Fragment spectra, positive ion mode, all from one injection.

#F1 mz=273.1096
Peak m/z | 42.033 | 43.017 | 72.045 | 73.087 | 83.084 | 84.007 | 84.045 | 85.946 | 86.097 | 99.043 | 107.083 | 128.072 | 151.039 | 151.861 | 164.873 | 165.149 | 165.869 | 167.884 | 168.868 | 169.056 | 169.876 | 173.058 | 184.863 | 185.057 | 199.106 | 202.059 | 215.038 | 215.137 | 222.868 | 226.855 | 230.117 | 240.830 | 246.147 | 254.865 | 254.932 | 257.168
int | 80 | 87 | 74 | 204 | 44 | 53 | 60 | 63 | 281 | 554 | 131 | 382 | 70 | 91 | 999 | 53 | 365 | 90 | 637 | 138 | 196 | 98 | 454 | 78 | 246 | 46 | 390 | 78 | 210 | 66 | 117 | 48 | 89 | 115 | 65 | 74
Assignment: Small ions: 86.097 C5H12N+, 84.045 C4H6NO+, 72.045 C3H6NO+, 42.033 C2H4N+.

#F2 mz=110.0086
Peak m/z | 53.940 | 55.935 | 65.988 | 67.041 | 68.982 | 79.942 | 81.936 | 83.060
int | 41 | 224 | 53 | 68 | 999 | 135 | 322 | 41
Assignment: Reads as inorganic or metal-containing ion.

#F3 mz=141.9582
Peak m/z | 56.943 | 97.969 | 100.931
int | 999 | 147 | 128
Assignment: Reads as inorganic or metal-containing ion.

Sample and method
Species: Homo sapiens
Instrument: 6545 Q-TOF LC/MS
Study: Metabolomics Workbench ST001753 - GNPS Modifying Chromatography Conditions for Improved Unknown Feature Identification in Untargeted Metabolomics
Keywords: GNPS
